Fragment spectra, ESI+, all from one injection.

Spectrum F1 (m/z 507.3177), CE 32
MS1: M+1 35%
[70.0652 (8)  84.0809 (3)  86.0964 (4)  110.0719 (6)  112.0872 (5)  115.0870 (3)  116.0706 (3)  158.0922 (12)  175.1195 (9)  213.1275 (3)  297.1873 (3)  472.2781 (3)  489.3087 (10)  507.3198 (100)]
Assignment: Likely formula C26H42N4O6 ([M+H]+, ion C26H43N4O6+). Retention 498 s.
Fragment ions: 70.0652 C4H8N+; 84.0809 C5H10N+; 86.0964 C5H12N+; 110.0719 C5H8N3+; 112.0872 C5H10N3+; 115.0870 C5H11N2O+; 116.0706 C5H10NO2+; 158.0922 C6H12N3O2+; 175.1195 C6H15N4O2+; 213.1275 C15H17O+; 489.3087 C26H41N4O5+; 507.3198 precursor

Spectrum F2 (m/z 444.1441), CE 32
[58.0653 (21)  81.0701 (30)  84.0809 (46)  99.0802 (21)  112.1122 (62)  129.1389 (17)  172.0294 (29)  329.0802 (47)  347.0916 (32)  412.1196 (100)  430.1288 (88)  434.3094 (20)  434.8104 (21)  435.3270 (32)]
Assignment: Candidate ion formulas, none certain: C26H22NO6+, score 0.65. The first would be C26H21NO6 as [M+H]+. If C26H22NO6+: assigned ions: 430.1288 C25H20NO6+, 412.1196 C25H18NO5+, 347.0916 C21H15O5+, 329.0802 C21H13O4+, 99.0802 C6H11O+, 84.0809 C5H10N+, 81.0701 C6H9+, 58.0653 C3H8N+. The spectrum may be mixed. Retention 500 s.

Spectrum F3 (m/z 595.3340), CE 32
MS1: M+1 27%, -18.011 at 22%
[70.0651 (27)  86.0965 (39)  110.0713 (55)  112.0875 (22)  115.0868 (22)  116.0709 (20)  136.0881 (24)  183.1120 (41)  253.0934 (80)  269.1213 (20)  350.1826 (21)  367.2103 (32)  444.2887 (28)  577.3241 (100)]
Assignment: Losses from the precursor: H2O to 577.3241. Fragments with one fitting formula: 116.0709 C5H10NO2+, 115.0868 C5H11N2O+, 110.0713 C5H8N3+, 86.0965 C5H12N+, 70.0651 C4H8N+. Possible markers: 110.0713 (histidine immonium), 86.0965 (leucine or isoleucine immonium), 70.0651 (proline immonium). Retention 501 s.

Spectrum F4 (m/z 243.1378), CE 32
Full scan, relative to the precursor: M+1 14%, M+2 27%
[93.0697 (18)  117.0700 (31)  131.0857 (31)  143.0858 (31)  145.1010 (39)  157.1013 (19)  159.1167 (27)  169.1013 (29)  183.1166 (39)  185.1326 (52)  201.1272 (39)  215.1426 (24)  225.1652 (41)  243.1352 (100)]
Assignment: Losses from the precursor: CO to 215.1426, C2H2O to 201.1272, C2H4O2 to 183.1166. Fragments with one fitting formula: 169.1013 C13H13+, 159.1167 C12H15+, 157.1013 C12H13+, 145.1010 C11H13+, 143.0858 C11H11+, 131.0857 C10H11+, 117.0700 C9H9+, 93.0697 C7H9+. Retention 501 s.

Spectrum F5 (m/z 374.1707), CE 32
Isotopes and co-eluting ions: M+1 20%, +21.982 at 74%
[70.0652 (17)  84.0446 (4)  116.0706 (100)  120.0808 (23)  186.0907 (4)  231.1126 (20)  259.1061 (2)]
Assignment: [M+H]+ of C19H23N3O5; a weak lead is O=C1CCC(C(=O)NC(Cc2ccccc2)C(=O)N2CCCC2C(=O)O)N1 or something close to it. Retention 502 s.
Chance of each structure: O=C1CCC(C(=O)NC(Cc2ccccc2)C(=O)N2CCCC2C(=O)O)N1 as [M+H]+ 62%; Glu-Phe-Pro, NC(CCC(=O)O)C(=O)NC(Cc1ccccc1)C(=O)N1CCCC1C(=O)O as [M+H-H2O]+ 8%; not listed 30%
Fragment ions: 70.0652 C4H8N+; 116.0706 C5H10NO2+; 120.0808 C8H10N+; 231.1126 C13H15N2O2+

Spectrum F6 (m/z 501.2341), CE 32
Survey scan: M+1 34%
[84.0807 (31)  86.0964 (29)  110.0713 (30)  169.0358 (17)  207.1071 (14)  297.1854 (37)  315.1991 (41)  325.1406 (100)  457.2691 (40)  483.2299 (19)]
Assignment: Fragments with one fitting formula: 110.0713 C5H8N3+, 86.0964 C5H12N+, 84.0807 C5H10N+. Possible markers: 110.0713 (histidine immonium), 86.0964 (leucine or isoleucine immonium), 84.0807 (lysine or pipecolate immonium). Retention 498 s.

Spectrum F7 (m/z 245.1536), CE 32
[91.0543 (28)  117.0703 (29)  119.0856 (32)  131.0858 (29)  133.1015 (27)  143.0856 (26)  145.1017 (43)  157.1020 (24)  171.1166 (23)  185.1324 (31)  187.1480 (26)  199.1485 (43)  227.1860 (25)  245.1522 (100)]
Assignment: Losses from the precursor: CH2O2 to 199.1485, C2H4O2 to 185.1324. Fragments with one fitting formula: 171.1166 C13H15+, 145.1017 C11H13+, 143.0856 C11H11+, 133.1015 C10H13+, 131.0858 C10H11+, 119.0856 C9H11+, 117.0703 C9H9+, 91.0543 C7H7+. Possible markers: 91.0543 (benzyl or tropylium). The spectrum may be mixed. Retention 502 s.

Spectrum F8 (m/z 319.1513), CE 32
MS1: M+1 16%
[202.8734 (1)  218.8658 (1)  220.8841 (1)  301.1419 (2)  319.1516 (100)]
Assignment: Ion formula probably C16H24NaO5+. This scan alone may not settle the call. Retention 499 s.

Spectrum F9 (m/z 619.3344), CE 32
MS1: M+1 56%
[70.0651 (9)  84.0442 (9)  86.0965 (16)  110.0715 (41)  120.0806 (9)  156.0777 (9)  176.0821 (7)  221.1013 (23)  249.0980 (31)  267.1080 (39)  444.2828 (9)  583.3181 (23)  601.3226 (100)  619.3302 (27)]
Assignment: Candidate ion formulas, none certain: C31H47N4O9+, score 0.26. Fragments with one fitting formula: 120.0806 C8H10N+, 110.0715 C5H8N3+, 86.0965 C5H12N+, 84.0442 C4H6NO+, 70.0651 C4H8N+. Possible markers: 110.0715 (histidine immonium), 86.0965 (leucine or isoleucine immonium). Retention 495 s.

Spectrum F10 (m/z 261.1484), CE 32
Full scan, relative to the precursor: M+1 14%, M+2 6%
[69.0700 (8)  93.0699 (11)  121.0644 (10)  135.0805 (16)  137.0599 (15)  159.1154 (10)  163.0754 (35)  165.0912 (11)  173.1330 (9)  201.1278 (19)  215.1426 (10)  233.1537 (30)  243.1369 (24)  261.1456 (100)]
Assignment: Losses from the precursor: H2O to 243.1369, CO to 233.1537, CH2O2 to 215.1426, C2H4O2 to 201.1278. Fragments with one fitting formula: 173.1330 C13H17+, 137.0599 C8H9O2+, 135.0805 C9H11O+, 121.0644 C8H9O+, 93.0699 C7H9+, 69.0700 C5H9+. Retention 499 s.

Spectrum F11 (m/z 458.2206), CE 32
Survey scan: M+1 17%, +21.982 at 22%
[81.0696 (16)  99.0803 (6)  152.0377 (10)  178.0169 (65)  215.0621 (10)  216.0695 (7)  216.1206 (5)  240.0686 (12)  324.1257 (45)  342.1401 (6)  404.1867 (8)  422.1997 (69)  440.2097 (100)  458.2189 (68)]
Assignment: Ion formula probably C22H36NO7S+. This scan alone may not settle the call. Retention 495 s.
Fragment ions: 81.0696 C6H9+; 99.0803 C6H11O+; 152.0377 C4H10NO3S+; 178.0169 C5H8NO4S+; 216.0695 C9H14NO3S+; 240.0686 C11H14NO3S+; 324.1257 C16H22NO4S+; 422.1997 C22H32NO5S+; 440.2097 C22H34NO6S+; 458.2189 precursor

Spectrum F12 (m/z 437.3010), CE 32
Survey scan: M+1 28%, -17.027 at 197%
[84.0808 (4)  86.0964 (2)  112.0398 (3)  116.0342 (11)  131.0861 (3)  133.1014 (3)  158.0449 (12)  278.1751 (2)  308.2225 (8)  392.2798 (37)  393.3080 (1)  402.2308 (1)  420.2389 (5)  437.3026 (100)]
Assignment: Ion formula probably C24H41N2O5+. This scan alone may not settle the call. Retention 497 s.
Fragment ions: 84.0808 C5H10N+; 86.0964 C5H12N+; 112.0398 C5H6NO2+; 116.0342 C4H6NO3+; 131.0861 C10H11+; 133.1014 C10H13+; 158.0449 C6H8NO4+; 278.1751 C16H24NO3+; 308.2225 C18H30NO3+; 392.2798 C23H38NO4+; 437.3026 precursor

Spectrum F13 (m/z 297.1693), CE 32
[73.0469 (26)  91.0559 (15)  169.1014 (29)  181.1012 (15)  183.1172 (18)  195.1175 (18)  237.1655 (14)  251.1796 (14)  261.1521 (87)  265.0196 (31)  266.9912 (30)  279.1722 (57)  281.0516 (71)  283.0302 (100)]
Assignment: Ion formula probably C16H25O5+. Another ion of the same compound would help confirm this. The spectrum may be mixed. Retention 501 s.

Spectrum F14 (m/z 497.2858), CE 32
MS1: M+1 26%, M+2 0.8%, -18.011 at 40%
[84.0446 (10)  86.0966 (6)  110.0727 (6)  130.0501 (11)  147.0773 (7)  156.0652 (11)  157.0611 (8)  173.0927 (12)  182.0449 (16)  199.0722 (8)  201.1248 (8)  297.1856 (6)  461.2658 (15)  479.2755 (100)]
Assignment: Composition C25H41N2O8+; not identified further. This scan alone may not settle the call. Retention 497 s.
Fragment ions: 84.0446 C4H6NO+; 86.0966 C5H12N+; 130.0501 C5H8NO3+; 147.0773 C5H11N2O3+; 156.0652 C7H10NO3+; 157.0611 C6H9N2O3+; 173.0927 C7H13N2O3+; 182.0449 C8H8NO4+; 199.0722 C8H11N2O4+; 461.2658 C25H37N2O6+; 479.2755 C25H39N2O7+

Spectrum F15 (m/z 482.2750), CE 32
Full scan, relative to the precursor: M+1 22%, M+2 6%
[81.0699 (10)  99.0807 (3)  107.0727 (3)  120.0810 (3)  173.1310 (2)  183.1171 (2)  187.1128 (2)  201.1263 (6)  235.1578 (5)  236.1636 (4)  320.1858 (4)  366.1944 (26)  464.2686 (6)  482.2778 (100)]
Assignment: Fragments with one fitting formula: 120.0810 C8H10N+, 99.0807 C6H11O+, 81.0699 C6H9+. Retention 494 s.

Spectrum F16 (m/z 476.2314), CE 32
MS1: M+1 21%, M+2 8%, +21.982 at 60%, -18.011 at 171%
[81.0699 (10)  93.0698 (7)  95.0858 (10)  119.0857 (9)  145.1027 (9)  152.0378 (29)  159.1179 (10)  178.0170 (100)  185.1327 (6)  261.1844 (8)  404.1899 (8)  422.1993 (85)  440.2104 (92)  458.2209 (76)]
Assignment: Losses from the precursor: H2O to 458.2209, 2 H2O to 440.2104, 3 H2O to 422.1993. Fragments with one fitting formula: 119.0857 C9H11+, 95.0858 C7H11+, 93.0698 C7H9+, 81.0699 C6H9+. Retention 496 s.

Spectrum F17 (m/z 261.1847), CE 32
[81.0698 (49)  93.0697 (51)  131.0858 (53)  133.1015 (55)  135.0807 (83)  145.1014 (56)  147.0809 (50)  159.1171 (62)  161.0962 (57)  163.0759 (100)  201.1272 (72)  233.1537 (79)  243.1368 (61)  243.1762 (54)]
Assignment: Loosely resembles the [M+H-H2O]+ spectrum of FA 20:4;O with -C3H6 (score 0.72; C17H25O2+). Candidate ion formulas, none certain: C17H25O2+, score 0.94. If C17H25O2+: fragments: 233.1537 C15H21O2+, 201.1272 C14H17O+, 163.0759 C10H11O2+, 161.0962 C11H13O+, 159.1171 C12H15+, 147.0809 C10H11O+, 145.1014 C11H13+, 135.0807 C9H11O+, 133.1015 C10H13+, 131.0858 C10H11+, 93.0697 C7H9+, 81.0698 C6H9+. Losses from the precursor: C2H4 to 233.1537. The spectrum may be mixed. Retention 502 s.

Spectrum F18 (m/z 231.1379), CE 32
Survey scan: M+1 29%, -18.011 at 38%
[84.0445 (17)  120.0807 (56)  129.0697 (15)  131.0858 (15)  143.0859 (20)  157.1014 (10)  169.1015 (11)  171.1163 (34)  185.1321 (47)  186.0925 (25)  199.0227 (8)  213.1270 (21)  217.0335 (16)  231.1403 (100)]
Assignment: Losses from the precursor: H2O to 213.1270, CH2O2 to 185.1321, C2H4O2 to 171.1163. Fragments with one fitting formula: 169.1015 C13H13+, 157.1014 C12H13+, 143.0859 C11H11+, 131.0858 C10H11+, 129.0697 C10H9+. Retention 503 s.

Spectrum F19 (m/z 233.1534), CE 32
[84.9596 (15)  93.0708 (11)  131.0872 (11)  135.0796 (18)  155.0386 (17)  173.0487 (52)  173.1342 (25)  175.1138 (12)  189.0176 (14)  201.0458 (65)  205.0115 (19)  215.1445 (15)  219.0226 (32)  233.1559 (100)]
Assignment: No confident match or formula. The spectrum may be mixed. Retention 501 s.

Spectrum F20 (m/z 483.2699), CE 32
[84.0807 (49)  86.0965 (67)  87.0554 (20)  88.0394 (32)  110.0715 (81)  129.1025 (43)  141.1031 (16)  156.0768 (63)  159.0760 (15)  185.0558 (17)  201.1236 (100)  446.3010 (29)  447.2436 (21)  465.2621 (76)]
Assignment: Fragments with one fitting formula: 159.0760 C6H11N2O3+, 156.0768 C6H10N3O2+, 129.1025 C6H13N2O+, 110.0715 C5H8N3+, 88.0394 C3H6NO2+, 87.0554 C3H7N2O+, 86.0965 C5H12N+, 84.0807 C5H10N+. Possible markers: 110.0715 (histidine immonium), 86.0965 (leucine or isoleucine immonium), 84.0807 (lysine or pipecolate immonium). The spectrum may be mixed. Retention 497 s.

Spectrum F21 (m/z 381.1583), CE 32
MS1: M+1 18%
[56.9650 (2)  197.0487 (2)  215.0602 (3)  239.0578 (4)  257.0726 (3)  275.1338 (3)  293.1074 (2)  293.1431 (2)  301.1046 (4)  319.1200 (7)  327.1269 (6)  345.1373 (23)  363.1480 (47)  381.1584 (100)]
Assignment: Losses from the precursor: H2O to 363.1480, 2 H2O to 345.1373, 3 H2O to 327.1269. Retention 502 s.

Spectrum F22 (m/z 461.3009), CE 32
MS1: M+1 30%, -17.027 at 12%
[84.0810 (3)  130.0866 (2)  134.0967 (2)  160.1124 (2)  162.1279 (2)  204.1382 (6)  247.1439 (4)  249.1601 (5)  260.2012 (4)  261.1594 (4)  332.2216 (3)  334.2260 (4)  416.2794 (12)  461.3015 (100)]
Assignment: Ion formula probably C26H41N2O5+. Retention 494 s.
Fragment ions: 84.0810 C5H10N+; 130.0866 C6H12NO2+; 134.0967 C9H12N+; 160.1124 C11H14N+; 162.1279 C11H16N+; 204.1382 C13H18NO+; 247.1439 C14H19N2O2+; 249.1601 C14H21N2O2+; 260.2012 C17H26NO+; 261.1594 C15H21N2O2+; 332.2216 C20H30NO3+; 334.2260 C19H30N2O3+•; 416.2794 C25H38NO4+; 461.3015 precursor

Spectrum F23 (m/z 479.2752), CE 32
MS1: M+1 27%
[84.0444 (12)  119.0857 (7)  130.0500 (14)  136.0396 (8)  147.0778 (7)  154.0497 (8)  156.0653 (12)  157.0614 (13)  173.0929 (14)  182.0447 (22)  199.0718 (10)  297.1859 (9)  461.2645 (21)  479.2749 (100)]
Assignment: Ion formula probably C25H39N2O7+. Retention 497 s.
Fragment ions: 84.0444 C4H6NO+; 119.0857 C9H11+; 130.0500 C5H8NO3+; 136.0396 C7H6NO2+; 154.0497 C7H8NO3+; 156.0653 C7H10NO3+; 157.0614 C6H9N2O3+; 173.0929 C7H13N2O3+; 182.0447 C8H8NO4+; 199.0718 C8H11N2O4+; 297.1859 C20H25O2+; 461.2645 C25H37N2O6+; 479.2749 precursor

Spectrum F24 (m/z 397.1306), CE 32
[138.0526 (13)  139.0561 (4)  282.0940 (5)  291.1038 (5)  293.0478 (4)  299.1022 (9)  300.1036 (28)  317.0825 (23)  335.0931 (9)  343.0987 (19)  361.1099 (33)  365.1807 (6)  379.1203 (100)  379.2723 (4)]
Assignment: Losses from the precursor: H2O to 379.1203, 2 H2O to 361.1099. The spectrum may be mixed. Retention 503 s.

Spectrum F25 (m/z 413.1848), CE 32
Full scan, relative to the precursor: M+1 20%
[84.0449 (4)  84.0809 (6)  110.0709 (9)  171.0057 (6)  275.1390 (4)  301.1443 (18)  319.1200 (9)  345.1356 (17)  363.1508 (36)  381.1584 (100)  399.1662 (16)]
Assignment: Losses from the precursor: CH4O to 381.1584. Fragments with one fitting formula: 110.0709 C5H8N3+, 84.0809 C5H10N+. Retention 503 s.

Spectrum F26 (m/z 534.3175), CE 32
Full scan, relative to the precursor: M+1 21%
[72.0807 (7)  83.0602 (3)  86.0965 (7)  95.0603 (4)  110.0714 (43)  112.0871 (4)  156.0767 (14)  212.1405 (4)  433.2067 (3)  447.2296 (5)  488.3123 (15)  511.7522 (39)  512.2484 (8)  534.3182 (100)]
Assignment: Losses from the precursor: CH2O2 to 488.3123. Fragments with one fitting formula: 156.0767 C6H10N3O2+, 112.0871 C5H10N3+, 110.0714 C5H8N3+, 95.0603 C5H7N2+, 86.0965 C5H12N+, 83.0602 C4H7N2+, 72.0807 C4H10N+. Possible markers: 110.0714 (histidine immonium), 86.0965 (leucine or isoleucine immonium). Retention 501 s.

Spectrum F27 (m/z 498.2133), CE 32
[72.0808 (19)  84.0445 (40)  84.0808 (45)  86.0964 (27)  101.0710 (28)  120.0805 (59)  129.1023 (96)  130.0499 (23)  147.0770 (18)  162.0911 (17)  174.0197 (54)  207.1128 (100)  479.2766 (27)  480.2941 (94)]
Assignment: Fragments with one fitting formula: 147.0770 C5H11N2O3+, 130.0499 C5H8NO3+, 129.1023 C6H13N2O+, 120.0805 C8H10N+, 101.0710 C4H9N2O+, 86.0964 C5H12N+, 84.0808 C5H10N+, 84.0445 C4H6NO+, 72.0808 C4H10N+. Possible markers: 120.0805 (phenylalanine immonium), 86.0964 (leucine or isoleucine immonium), 84.0808 (lysine or pipecolate immonium). The spectrum may be mixed. Retention 497 s.

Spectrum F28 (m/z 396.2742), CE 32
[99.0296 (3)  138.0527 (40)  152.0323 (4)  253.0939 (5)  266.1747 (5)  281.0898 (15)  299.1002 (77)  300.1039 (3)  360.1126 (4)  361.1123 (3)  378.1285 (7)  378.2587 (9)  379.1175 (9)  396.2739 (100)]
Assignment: Ion formula probably C22H38NO5+. This scan alone may not settle the call. The spectrum may be mixed. Retention 502 s.

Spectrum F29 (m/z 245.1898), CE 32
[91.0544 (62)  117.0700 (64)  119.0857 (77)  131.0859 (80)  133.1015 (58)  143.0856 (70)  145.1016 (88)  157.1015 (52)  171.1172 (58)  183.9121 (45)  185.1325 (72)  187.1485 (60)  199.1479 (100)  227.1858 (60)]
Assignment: Losses from the precursor: C2H6O to 199.1479. Fragments with one fitting formula: 171.1172 C13H15+, 157.1015 C12H13+, 145.1016 C11H13+, 143.0856 C11H11+, 133.1015 C10H13+, 131.0859 C10H11+, 119.0857 C9H11+, 117.0700 C9H9+, 91.0544 C7H7+. Possible markers: 91.0544 (benzyl or tropylium). The spectrum may be mixed. Retention 503 s.

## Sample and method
Sample origin: Homo sapiens
Mass spectrometer: Thermo Q Exactive HF-X Orbitrap
Preparation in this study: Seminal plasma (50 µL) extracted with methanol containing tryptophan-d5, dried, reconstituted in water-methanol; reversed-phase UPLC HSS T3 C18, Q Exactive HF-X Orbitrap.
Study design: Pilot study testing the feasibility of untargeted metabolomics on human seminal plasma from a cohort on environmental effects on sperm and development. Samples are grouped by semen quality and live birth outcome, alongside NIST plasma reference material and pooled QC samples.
Sample: clinical group: normal semen quality; material: seminal plasma; birth outcome: Not-live birth; seminal quality: NSQ
Project: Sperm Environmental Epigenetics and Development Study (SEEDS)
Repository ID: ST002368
